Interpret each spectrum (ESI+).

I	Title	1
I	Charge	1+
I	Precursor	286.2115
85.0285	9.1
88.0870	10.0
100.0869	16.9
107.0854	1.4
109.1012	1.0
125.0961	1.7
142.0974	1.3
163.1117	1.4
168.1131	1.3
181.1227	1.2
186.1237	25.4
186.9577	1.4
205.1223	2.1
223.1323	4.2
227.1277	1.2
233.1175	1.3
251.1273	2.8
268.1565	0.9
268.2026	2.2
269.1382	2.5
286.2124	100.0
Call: Fragments with one fitting formula: 168.1131 C8H14N3O+, 125.0961 C8H13O+, 107.0854 C8H11+, 100.0869 C4H10N3+, 88.0870 C3H10N3+, 85.0285 C4H5O2+. Eluted at 346 s.

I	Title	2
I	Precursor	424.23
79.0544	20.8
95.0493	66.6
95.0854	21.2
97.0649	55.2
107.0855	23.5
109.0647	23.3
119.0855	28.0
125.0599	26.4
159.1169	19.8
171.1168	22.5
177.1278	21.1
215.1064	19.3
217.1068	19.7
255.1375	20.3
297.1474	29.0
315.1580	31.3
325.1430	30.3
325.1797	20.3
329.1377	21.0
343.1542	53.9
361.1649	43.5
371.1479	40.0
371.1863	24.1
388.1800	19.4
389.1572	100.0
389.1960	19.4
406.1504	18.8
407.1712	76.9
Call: Fragments with one fitting formula: 171.1168 C13H15+, 159.1169 C12H15+, 125.0599 C7H9O2+, 119.0855 C9H11+, 109.0647 C7H9O+, 107.0855 C8H11+, 97.0649 C6H9O+, 95.0854 C7H11+, 95.0493 C6H7O+, 79.0544 C6H7+. Eluted at 352 s.

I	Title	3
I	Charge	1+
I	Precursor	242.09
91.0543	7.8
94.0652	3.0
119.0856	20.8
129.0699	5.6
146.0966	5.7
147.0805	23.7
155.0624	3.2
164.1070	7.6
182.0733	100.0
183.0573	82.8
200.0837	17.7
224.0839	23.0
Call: Fragments with one fitting formula: 146.0966 C10H12N+, 119.0856 C9H11+, 91.0543 C7H7+. Eluted at 354 s.

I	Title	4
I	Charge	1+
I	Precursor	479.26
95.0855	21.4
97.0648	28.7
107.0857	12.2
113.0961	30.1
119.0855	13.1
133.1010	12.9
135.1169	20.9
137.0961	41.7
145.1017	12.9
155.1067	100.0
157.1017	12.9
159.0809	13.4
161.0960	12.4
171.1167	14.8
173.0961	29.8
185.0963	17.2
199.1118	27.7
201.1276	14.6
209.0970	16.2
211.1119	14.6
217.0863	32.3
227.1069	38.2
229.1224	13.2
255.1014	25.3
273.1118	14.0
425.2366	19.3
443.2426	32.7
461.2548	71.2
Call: Fragments with one fitting formula: 171.1167 C13H15+, 157.1017 C12H13+, 155.1067 C9H15O2+, 145.1017 C11H13+, 137.0961 C9H13O+, 135.1169 C10H15+, 133.1010 C10H13+, 119.0855 C9H11+, 113.0961 C7H13O+, 107.0857 C8H11+, 97.0648 C6H9O+, 95.0855 C7H11+. Eluted at 363 s.

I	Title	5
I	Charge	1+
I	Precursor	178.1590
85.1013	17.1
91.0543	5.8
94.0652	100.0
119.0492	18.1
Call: Fragments with one fitting formula: 94.0652 C6H8N+, 91.0543 C7H7+, 85.1013 C6H13+. Eluted at 379 s.

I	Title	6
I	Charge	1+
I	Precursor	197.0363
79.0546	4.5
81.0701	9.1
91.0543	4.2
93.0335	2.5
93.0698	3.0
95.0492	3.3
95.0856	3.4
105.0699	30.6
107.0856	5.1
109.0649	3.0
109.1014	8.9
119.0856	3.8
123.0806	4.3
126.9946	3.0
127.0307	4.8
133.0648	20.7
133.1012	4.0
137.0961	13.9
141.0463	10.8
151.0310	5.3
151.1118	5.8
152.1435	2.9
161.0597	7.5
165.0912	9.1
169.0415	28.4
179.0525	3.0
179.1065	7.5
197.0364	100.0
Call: Fragments with one fitting formula: 109.0649 C7H9O+, 105.0699 C8H9+, 95.0492 C6H7O+, 93.0698 C7H9+, 93.0335 C6H5O+, 91.0543 C7H7+, 81.0701 C6H9+, 79.0546 C6H7+. Eluted at 394 s.

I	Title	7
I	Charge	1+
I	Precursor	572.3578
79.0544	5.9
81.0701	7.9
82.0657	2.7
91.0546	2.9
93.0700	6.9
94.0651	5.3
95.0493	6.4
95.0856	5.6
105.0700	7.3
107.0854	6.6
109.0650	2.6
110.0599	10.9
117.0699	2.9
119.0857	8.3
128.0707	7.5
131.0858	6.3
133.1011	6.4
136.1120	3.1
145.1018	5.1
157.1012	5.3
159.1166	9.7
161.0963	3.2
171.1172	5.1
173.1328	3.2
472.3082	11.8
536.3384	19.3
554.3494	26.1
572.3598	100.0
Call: Fragments with one fitting formula: 173.1328 C13H17+, 171.1172 C13H15+, 159.1166 C12H15+, 157.1012 C12H13+, 136.1120 C9H14N+, 133.1011 C10H13+, 131.0858 C10H11+, 128.0707 C6H10NO2+, 119.0857 C9H11+, 117.0699 C9H9+, 110.0599 C6H8NO+, 109.0650 C7H9O+, 107.0854 C8H11+, 105.0700 C8H9+, 95.0856 C7H11+, 95.0493 C6H7O+, 94.0651 C6H8N+, 93.0700 C7H9+, 91.0546 C7H7+, 82.0657 C5H8N+, 81.0701 C6H9+, 79.0544 C6H7+. Eluted at 397 s.

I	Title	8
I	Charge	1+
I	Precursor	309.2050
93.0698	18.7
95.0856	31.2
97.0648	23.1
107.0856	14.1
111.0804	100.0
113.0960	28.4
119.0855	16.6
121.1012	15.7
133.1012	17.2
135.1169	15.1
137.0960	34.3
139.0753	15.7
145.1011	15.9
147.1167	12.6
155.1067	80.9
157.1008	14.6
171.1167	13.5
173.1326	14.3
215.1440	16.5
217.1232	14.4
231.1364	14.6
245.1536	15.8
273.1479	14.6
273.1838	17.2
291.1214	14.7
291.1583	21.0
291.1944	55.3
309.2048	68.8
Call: Possibly a dimer of the ion at 155.1067. Fragments with one fitting formula: 173.1326 C13H17+, 155.1067 C9H15O2+, 147.1167 C11H15+, 145.1011 C11H13+, 137.0960 C9H13O+, 135.1169 C10H15+, 133.1012 C10H13+, 121.1012 C9H13+, 119.0855 C9H11+, 113.0960 C7H13O+, 111.0804 C7H11O+, 107.0856 C8H11+, 97.0648 C6H9O+, 95.0856 C7H11+, 93.0698 C7H9+. Eluted at 398 s.

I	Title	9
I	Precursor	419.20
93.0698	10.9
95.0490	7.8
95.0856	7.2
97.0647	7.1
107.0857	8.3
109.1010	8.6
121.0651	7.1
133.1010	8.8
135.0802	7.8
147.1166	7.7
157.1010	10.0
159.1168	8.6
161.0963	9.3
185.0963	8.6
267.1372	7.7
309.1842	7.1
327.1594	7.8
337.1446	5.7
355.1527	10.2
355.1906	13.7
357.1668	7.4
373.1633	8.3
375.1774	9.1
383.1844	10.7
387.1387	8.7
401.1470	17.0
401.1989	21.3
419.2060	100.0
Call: Fragments with one fitting formula: 159.1168 C12H15+, 157.1010 C12H13+, 147.1166 C11H15+, 135.0802 C9H11O+, 133.1010 C10H13+, 121.0651 C8H9O+, 109.1010 C8H13+, 107.0857 C8H11+, 97.0647 C6H9O+, 95.0856 C7H11+, 95.0490 C6H7O+, 93.0698 C7H9+. Eluted at 401 s.

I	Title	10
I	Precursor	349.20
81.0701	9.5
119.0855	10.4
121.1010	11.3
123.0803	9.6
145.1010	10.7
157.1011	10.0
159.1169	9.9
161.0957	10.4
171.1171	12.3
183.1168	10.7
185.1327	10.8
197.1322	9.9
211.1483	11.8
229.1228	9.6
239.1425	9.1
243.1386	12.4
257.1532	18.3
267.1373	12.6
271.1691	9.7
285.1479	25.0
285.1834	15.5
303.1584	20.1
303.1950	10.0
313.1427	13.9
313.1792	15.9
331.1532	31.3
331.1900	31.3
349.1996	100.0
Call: Fragments with one fitting formula: 171.1171 C13H15+, 161.0957 C11H13O+, 159.1169 C12H15+, 157.1011 C12H13+, 145.1010 C11H13+, 123.0803 C8H11O+, 121.1010 C9H13+, 119.0855 C9H11+, 81.0701 C6H9+. Eluted at 402 s.

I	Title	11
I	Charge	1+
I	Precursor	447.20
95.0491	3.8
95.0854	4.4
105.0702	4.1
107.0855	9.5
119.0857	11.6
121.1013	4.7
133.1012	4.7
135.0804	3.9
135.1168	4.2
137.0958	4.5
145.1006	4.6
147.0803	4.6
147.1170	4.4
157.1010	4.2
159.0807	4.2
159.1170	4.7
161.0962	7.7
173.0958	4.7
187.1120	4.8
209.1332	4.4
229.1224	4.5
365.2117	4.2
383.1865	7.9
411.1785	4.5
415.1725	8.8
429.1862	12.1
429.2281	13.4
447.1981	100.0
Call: Fragments with one fitting formula: 159.1170 C12H15+, 157.1010 C12H13+, 147.1170 C11H15+, 145.1006 C11H13+, 137.0958 C9H13O+, 135.1168 C10H15+, 135.0804 C9H11O+, 133.1012 C10H13+, 121.1013 C9H13+, 119.0857 C9H11+, 107.0855 C8H11+, 105.0702 C8H9+, 95.0854 C7H11+, 95.0491 C6H7O+. Eluted at 411 s.

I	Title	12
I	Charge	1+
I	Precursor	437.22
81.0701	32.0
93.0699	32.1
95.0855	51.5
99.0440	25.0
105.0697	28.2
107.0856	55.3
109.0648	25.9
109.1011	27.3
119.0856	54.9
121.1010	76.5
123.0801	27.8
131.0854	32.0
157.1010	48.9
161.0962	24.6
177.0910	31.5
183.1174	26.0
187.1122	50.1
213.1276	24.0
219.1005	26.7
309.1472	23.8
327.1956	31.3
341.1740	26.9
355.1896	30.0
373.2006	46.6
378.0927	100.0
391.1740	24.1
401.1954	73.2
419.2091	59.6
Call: Fragments with one fitting formula: 157.1010 C12H13+, 131.0854 C10H11+, 123.0801 C8H11O+, 121.1010 C9H13+, 119.0856 C9H11+, 109.1011 C8H13+, 109.0648 C7H9O+, 107.0856 C8H11+, 105.0697 C8H9+, 99.0440 C5H7O2+, 95.0855 C7H11+, 93.0699 C7H9+, 81.0701 C6H9+. Eluted at 427 s.

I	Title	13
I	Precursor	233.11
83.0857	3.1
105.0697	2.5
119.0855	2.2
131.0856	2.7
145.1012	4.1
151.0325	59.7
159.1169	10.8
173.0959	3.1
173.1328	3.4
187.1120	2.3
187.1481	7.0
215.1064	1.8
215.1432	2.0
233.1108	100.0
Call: Fragments with one fitting formula: 173.1328 C13H17+, 159.1169 C12H15+, 145.1012 C11H13+. Eluted at 427 s.

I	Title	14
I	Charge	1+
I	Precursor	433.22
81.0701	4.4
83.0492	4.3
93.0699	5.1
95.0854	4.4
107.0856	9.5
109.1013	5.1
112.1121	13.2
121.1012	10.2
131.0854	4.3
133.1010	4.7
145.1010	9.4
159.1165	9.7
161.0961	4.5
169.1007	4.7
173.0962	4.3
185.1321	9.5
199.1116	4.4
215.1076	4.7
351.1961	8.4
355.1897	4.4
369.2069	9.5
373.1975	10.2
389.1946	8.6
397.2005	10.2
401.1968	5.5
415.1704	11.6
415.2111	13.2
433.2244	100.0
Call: Fragments with one fitting formula: 169.1007 C13H13+, 159.1165 C12H15+, 145.1010 C11H13+, 133.1010 C10H13+, 131.0854 C10H11+, 121.1012 C9H13+, 112.1121 C7H14N+, 109.1013 C8H13+, 107.0856 C8H11+, 95.0854 C7H11+, 93.0699 C7H9+, 83.0492 C5H7O+, 81.0701 C6H9+. Eluted at 432 s.

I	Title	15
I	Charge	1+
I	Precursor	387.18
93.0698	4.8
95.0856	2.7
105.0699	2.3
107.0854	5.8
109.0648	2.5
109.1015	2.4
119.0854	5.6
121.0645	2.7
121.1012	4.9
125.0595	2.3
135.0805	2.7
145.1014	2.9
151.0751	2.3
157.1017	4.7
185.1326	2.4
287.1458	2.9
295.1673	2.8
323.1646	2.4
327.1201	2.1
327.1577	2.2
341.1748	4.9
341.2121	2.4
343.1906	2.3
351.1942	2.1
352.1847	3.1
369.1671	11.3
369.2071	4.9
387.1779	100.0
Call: Fragments with one fitting formula: 157.1017 C12H13+, 145.1014 C11H13+, 135.0805 C9H11O+, 125.0595 C7H9O2+, 121.1012 C9H13+, 121.0645 C8H9O+, 119.0854 C9H11+, 109.1015 C8H13+, 109.0648 C7H9O+, 107.0854 C8H11+, 105.0699 C8H9+, 95.0856 C7H11+, 93.0698 C7H9+. Eluted at 434 s.

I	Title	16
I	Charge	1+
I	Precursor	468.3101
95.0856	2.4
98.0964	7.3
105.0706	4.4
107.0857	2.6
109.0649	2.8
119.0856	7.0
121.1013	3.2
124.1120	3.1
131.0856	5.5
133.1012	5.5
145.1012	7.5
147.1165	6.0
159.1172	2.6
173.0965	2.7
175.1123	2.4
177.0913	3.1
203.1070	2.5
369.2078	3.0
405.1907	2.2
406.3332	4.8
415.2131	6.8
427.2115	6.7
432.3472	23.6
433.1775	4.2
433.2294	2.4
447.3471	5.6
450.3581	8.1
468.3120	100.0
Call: Fragments with one fitting formula: 159.1172 C12H15+, 147.1165 C11H15+, 145.1012 C11H13+, 133.1012 C10H13+, 131.0856 C10H11+, 124.1120 C8H14N+, 121.1013 C9H13+, 119.0856 C9H11+, 109.0649 C7H9O+, 107.0857 C8H11+, 98.0964 C6H12N+, 95.0856 C7H11+. Eluted at 434 s.

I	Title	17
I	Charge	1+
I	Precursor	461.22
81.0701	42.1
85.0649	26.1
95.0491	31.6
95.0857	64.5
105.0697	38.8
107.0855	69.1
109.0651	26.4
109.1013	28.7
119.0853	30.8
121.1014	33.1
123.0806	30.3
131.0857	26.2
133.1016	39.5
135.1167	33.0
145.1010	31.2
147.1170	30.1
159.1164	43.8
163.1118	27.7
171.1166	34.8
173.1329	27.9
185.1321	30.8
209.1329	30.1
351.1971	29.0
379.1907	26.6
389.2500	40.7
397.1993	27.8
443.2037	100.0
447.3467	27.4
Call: Fragments with one fitting formula: 173.1329 C13H17+, 171.1166 C13H15+, 163.1118 C11H15O+, 159.1164 C12H15+, 147.1170 C11H15+, 145.1010 C11H13+, 135.1167 C10H15+, 133.1016 C10H13+, 131.0857 C10H11+, 123.0806 C8H11O+, 121.1014 C9H13+, 119.0853 C9H11+, 109.1013 C8H13+, 109.0651 C7H9O+, 107.0855 C8H11+, 105.0697 C8H9+, 95.0857 C7H11+, 95.0491 C6H7O+, 85.0649 C5H9O+, 81.0701 C6H9+. Eluted at 435 s.

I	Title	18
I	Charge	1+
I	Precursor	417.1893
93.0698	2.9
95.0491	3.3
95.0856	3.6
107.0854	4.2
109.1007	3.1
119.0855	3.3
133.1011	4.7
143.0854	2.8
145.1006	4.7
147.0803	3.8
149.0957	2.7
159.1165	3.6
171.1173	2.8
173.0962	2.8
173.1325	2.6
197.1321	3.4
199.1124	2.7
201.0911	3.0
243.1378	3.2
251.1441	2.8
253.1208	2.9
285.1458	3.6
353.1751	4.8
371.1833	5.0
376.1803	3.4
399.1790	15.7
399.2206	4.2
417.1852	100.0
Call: Fragments with one fitting formula: 173.1325 C13H17+, 171.1173 C13H15+, 159.1165 C12H15+, 149.0957 C10H13O+, 145.1006 C11H13+, 143.0854 C11H11+, 133.1011 C10H13+, 119.0855 C9H11+, 109.1007 C8H13+, 107.0854 C8H11+, 95.0856 C7H11+, 95.0491 C6H7O+, 93.0698 C7H9+. Eluted at 436 s.

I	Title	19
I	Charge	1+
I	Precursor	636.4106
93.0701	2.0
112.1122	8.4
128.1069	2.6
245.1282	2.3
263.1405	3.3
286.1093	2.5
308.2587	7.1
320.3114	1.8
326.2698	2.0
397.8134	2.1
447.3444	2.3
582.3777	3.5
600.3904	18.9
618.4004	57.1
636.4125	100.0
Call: Fragments with one fitting formula: 112.1122 C7H14N+. Eluted at 443 s.

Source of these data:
Source given for the study: environmental samples
Instrument: Q Exactive
Preparation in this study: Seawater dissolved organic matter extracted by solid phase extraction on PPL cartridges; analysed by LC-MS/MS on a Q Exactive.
Setting: coral reef
Material: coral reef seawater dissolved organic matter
Extract: PPL solid phase extraction
Data set: Coral Reef DOM - HRAMP
